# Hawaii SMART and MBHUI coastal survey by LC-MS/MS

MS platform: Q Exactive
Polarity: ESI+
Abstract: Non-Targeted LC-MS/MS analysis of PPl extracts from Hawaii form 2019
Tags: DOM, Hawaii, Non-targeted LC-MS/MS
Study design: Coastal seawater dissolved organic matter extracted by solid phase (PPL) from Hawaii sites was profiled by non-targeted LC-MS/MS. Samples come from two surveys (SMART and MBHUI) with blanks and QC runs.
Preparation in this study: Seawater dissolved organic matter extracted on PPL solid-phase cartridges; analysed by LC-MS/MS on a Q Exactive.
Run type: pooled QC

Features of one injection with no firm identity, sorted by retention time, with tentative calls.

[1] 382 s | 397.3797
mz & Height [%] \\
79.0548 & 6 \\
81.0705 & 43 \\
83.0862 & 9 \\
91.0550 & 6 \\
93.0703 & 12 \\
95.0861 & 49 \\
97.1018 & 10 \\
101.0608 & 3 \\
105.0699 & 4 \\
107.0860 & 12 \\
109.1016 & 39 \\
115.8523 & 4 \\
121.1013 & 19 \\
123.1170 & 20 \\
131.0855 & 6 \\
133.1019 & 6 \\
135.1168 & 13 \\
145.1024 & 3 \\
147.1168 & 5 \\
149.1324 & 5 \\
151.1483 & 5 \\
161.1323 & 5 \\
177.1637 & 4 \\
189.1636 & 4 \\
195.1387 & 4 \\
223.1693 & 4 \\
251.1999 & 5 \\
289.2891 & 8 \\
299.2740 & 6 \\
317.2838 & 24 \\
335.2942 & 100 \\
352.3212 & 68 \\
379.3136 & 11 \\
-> By mass alone: 147.1168 C11H15+, 135.1168 C10H15+, 133.1019 C10H13+, 131.0855 C10H11+, 123.1170 C9H15+, 121.1013 C9H13+, 109.1016 C8H13+, 107.0860 C8H11+, 97.1018 C7H13+, 95.0861 C7H11+, 93.0703 C7H9+, 91.0550 C7H7+, 83.0862 C6H11+, 81.0705 C6H9+, 79.0548 C6H7+.

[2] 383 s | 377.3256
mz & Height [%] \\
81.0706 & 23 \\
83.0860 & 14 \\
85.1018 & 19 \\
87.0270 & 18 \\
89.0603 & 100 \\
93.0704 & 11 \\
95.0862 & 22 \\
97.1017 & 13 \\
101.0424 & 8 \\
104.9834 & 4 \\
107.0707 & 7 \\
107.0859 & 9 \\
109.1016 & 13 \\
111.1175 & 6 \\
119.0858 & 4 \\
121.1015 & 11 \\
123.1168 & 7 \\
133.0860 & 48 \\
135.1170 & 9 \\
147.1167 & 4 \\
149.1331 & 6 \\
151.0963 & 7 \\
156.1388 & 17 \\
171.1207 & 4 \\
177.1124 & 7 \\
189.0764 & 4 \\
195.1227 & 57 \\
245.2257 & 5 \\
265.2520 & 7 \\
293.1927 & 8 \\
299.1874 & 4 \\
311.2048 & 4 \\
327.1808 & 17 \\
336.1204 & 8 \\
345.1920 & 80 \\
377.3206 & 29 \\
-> [M+H]+ of C21H44O5; a weak lead is 2-[2-[2-(2-tridecoxyethoxy)ethoxy]ethoxy]ethanol, CCCCCCCCCCCCCOCCOCCOCCOCCO or something close to it. Class: Organooxygen compounds. Confidence 0.55.
Peak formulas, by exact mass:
- 81.0706 C6H9+
- 83.0860 C6H11+
- 85.1018 C6H13+
- 93.0704 C7H9+
- 95.0862 C7H11+
- 97.1017 C7H13+
- 107.0707 C4H11O3+
- 107.0859 C8H11+
- 109.1016 C8H13+
- 111.1175 C8H15+
- 119.0858 C9H11+
- 121.1015 C9H13+
- 123.1168 C9H15+
- 135.1170 C10H15+
- 149.1331 C11H17+
- 151.0963 C6H15O4+
- 195.1227 C8H19O5+
Structure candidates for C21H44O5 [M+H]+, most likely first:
- 2-[2-[2-(2-tridecoxyethoxy)ethoxy]ethoxy]ethanol, CCCCCCCCCCCCCOCCOCCOCCOCCO: 0.55
- other: 0.45

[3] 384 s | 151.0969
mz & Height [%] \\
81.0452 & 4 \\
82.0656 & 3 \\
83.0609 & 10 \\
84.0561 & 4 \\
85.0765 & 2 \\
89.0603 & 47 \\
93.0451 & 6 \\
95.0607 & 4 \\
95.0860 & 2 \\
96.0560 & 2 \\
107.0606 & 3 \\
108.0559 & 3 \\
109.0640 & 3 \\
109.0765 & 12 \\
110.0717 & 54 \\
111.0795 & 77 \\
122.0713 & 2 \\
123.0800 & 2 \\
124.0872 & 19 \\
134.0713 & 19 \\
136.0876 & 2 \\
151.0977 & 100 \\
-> Ion formula probably C6H15O4+. This scan alone may not settle the call.

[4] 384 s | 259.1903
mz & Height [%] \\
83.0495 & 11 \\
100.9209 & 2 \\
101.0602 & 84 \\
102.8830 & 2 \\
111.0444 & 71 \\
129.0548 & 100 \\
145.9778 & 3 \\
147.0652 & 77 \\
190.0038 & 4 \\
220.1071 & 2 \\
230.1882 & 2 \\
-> [M+H]+ of C14H26O4; probably Mono(2-ethylhexyl) adipate, CCCCC(CC)COC(=O)CCCCC(=O)O or a near isomer. Class: Fatty Acyls. Confidence 0.81.
Peak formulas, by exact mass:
- 83.0495 C5H7O+
- 101.0602 C5H9O2+
- 111.0444 C6H7O2+
- 129.0548 C6H9O3+
- 147.0652 C6H11O4+
Structure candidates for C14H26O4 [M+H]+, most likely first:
- Mono(2-ethylhexyl) adipate, CCCCC(CC)COC(=O)CCCCC(=O)O: 0.40
- Diisobutyl adipate, CC(C)COC(=O)CCCCC(=O)OCC(C)C: 0.04
- other: 0.56

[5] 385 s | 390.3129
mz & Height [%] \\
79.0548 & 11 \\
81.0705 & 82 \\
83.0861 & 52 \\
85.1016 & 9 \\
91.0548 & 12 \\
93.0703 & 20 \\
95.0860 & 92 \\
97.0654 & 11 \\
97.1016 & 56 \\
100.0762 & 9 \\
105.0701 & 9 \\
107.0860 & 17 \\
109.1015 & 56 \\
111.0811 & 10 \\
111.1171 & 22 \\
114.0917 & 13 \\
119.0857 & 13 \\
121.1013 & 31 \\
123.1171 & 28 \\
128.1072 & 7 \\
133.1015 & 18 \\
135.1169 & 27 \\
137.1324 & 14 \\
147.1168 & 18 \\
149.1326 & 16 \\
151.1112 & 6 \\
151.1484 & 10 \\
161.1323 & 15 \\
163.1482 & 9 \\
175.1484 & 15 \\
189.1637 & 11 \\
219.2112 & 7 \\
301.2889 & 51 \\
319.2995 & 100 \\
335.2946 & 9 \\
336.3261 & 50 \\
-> By mass alone: 163.1482 C12H19+, 151.1484 C11H19+, 149.1326 C11H17+, 147.1168 C11H15+, 137.1324 C10H17+, 135.1169 C10H15+, 133.1015 C10H13+, 128.1072 C7H14NO+, 123.1171 C9H15+, 121.1013 C9H13+, 119.0857 C9H11+, 114.0917 C6H12NO+, 111.1171 C8H15+, 111.0811 C7H11O+, 109.1015 C8H13+, 107.0860 C8H11+, 105.0701 C8H9+, 100.0762 C5H10NO+, 97.1016 C7H13+, 97.0654 C6H9O+, 95.0860 C7H11+, 93.0703 C7H9+, 91.0548 C7H7+, 85.1016 C6H13+, 83.0861 C6H11+, 81.0705 C6H9+, 79.0548 C6H7+.

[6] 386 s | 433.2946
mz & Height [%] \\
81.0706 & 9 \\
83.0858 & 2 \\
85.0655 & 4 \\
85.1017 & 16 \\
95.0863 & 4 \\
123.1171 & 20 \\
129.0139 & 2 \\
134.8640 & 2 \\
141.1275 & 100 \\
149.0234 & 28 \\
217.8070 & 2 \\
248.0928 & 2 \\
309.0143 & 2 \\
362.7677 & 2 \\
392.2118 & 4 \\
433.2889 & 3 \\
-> Likely formula C26H40O5 ([M+H]+, ion C26H41O5+). Class: Benzene and substituted derivatives. Confidence 0.82.
Peak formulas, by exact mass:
- 81.0706 C6H9+
- 85.1017 C6H13+
- 123.1171 C9H15+
- 141.1275 C9H17O+
- 149.0234 C8H5O3+

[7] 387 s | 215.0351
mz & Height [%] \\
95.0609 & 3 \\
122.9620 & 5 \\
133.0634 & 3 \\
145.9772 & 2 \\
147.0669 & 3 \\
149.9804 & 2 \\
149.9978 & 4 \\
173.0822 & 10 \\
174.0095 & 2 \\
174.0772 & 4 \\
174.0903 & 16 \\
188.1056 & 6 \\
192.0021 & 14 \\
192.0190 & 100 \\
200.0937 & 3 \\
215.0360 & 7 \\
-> Reads as iron adduct ion (FeC6H13N3O2+). Confidence 0.63.

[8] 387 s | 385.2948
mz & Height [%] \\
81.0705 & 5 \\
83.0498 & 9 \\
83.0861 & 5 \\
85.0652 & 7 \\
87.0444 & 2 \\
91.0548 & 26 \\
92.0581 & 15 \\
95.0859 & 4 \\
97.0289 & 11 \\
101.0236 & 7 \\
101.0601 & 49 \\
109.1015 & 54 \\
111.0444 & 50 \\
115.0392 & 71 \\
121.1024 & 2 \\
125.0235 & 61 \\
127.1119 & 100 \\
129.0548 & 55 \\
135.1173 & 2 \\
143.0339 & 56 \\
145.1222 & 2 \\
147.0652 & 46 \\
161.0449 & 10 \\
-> Likely formula C22H40O5 ([M+H]+, ion C22H41O5+). Confidence 0.84.
Peak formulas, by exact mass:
- 81.0705 C6H9+
- 83.0498 C5H7O+
- 83.0861 C6H11+
- 85.0652 C5H9O+
- 91.0548 C7H7+
- 97.0289 C5H5O2+
- 101.0236 C4H5O3+
- 101.0601 C5H9O2+
- 109.1015 C8H13+
- 111.0444 C6H7O2+
- 115.0392 C5H7O3+
- 125.0235 C6H5O3+
- 127.1119 C8H15O+
- 129.0548 C6H9O3+
- 143.0339 C6H7O4+
- 147.0652 C6H11O4+
- 161.0449 C6H9O5+

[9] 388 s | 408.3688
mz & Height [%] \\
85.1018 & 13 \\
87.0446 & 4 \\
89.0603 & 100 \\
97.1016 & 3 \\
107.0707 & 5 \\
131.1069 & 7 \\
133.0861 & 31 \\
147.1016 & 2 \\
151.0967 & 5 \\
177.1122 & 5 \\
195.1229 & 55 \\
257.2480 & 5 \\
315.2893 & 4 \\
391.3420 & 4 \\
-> [M+NH4]+ of C22H46O5; a weak lead is 2-[2-[2-(2-tetradecoxyethoxy)ethoxy]ethoxy]ethanol, CCCCCCCCCCCCCCOCCOCCOCCOCCO or something close to it. Class: Organooxygen compounds. Confidence 0.63.
Peak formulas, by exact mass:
- 85.1018 C6H13+
- 87.0446 C4H7O2+
- 107.0707 C4H11O3+
- 131.1069 C7H15O2+
- 151.0967 C6H15O4+
- 195.1229 C8H19O5+
Structure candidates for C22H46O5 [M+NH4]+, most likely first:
- 2-[2-[2-(2-tetradecoxyethoxy)ethoxy]ethoxy]ethanol, CCCCCCCCCCCCCCOCCOCCOCCOCCO: 0.63
- other: 0.37

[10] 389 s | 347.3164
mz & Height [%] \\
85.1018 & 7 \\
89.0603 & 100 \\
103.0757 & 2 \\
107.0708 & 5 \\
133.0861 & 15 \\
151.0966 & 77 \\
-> [M+H]+ of C20H42O4; probably 2-[2-(2-tetradecoxyethoxy)ethoxy]ethanol, CCCCCCCCCCCCCCOCCOCCOCCO or a near isomer. Class: Organooxygen compounds. Confidence 0.74.
Peak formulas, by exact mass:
- 85.1018 C6H13+
- 107.0708 C4H11O3+
- 151.0966 C6H15O4+
Structure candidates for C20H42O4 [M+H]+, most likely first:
- 2-[2-(2-tetradecoxyethoxy)ethoxy]ethanol, CCCCCCCCCCCCCCOCCOCCOCCO: 0.74
- other: 0.26

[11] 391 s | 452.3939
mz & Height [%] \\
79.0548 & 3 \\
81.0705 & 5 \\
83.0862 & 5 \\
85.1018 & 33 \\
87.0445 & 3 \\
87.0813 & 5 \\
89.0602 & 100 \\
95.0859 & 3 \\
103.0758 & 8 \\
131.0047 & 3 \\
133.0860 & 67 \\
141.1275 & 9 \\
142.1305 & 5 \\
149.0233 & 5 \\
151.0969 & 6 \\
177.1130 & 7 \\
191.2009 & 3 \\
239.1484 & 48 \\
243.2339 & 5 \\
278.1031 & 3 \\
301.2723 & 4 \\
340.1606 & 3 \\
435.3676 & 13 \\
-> [M+NH4]+ of C24H50O6; probably CCCCCCCCCCCCCCOCCOCCOCCOCCOCCO or a near isomer. Class: Organooxygen compounds. Confidence 0.72.
Peak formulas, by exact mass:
- 81.0705 C6H9+
- 83.0862 C6H11+
- 85.1018 C6H13+
- 87.0813 C5H11O+
- 103.0758 C5H11O2+
- 141.1275 C9H17O+
- 151.0969 C6H15O4+
Structure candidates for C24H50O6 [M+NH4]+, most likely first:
- CCCCCCCCCCCCCCOCCOCCOCCOCCOCCO: 0.72
- other: 0.28

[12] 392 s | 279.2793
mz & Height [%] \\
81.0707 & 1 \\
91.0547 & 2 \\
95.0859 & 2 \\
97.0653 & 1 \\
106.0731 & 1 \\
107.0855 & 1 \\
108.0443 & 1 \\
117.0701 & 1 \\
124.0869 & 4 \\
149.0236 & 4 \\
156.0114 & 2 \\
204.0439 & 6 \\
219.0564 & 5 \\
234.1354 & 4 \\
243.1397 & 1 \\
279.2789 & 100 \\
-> By mass alone: 107.0855 C8H11+, 95.0859 C7H11+.

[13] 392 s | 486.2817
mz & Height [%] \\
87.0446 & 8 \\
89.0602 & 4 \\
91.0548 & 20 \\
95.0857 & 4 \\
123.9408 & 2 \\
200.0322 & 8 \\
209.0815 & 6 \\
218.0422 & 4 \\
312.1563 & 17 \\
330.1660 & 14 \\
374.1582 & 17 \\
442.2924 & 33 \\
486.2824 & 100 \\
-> Mass differences fit CO2 to 442.2924. By mass alone: 95.0857 C7H11+, 91.0548 C7H7+, 89.0602 C4H9O2+, 87.0446 C4H7O2+.

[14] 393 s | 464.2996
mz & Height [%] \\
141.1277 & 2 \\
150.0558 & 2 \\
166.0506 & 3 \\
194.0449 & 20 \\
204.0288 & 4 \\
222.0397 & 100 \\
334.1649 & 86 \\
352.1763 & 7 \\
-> Tentative formulas, best first: C26H42NO6+, score 0.60. If C26H42NO6+: assigned ions: 352.1763 C18H26NO6+, 334.1649 C18H24NO5+, 222.0397 C10H8NO5+, 194.0449 C9H8NO4+.

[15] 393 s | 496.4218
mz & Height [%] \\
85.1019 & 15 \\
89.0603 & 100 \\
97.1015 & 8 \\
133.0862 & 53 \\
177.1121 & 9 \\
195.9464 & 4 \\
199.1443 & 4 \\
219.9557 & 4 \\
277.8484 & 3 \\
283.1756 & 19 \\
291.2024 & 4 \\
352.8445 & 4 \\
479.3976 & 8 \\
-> [M+NH4]+ of C26H54O7; a weak lead is 3,6,9,12,15,18-Hexaoxadotriacontan-1-ol, CCCCCCCCCCCCCCOCCOCCOCCOCCOCCOCCO or something close to it. Class: Organooxygen compounds. Confidence 0.58.
Peak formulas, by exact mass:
- 85.1019 C6H13+
- 97.1015 C7H13+
- 283.1756 C12H27O7+
Structure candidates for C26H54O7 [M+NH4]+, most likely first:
- 3,6,9,12,15,18-Hexaoxadotriacontan-1-ol, CCCCCCCCCCCCCCOCCOCCOCCOCCOCCOCCO: 0.58
- other: 0.42

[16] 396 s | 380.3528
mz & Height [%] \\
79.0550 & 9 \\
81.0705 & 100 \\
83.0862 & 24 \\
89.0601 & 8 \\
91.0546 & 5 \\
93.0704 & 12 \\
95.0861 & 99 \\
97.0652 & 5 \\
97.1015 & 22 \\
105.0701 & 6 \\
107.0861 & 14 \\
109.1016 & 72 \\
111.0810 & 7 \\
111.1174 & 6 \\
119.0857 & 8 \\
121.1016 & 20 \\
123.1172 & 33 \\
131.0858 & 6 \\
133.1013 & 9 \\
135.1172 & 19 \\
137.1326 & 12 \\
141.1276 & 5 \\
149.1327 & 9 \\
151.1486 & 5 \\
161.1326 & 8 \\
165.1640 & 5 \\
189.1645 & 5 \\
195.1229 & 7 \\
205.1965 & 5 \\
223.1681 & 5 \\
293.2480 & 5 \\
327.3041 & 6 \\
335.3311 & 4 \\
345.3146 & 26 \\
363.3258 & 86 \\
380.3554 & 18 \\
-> Likely formula C24H42O2 ([M+NH4]+, ion C24H46NO2+). Confidence 0.84.
Peak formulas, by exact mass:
- 79.0550 C6H7+
- 81.0705 C6H9+
- 83.0862 C6H11+
- 91.0546 C7H7+
- 93.0704 C7H9+
- 95.0861 C7H11+
- 97.0652 C6H9O+
- 97.1015 C7H13+
- 105.0701 C8H9+
- 107.0861 C8H11+
- 109.1016 C8H13+
- 111.0810 C7H11O+
- 111.1174 C8H15+
- 119.0857 C9H11+
- 121.1016 C9H13+
- 123.1172 C9H15+
- 131.0858 C10H11+
- 133.1013 C10H13+
- 135.1172 C10H15+
- 137.1326 C10H17+
- 141.1276 C9H17O+
- 149.1327 C11H17+
- 151.1486 C11H19+
- 161.1326 C12H17+
- 165.1640 C12H21+
- 189.1645 C14H21+
- 205.1965 C15H25+
- 293.2480 C19H33O2+ (C5H13N lost)
- 335.3311 C23H43O+ (CH3NO lost)
- 363.3258 C24H43O2+ (NH3 lost)
- 380.3554 C24H46NO2+ precursor
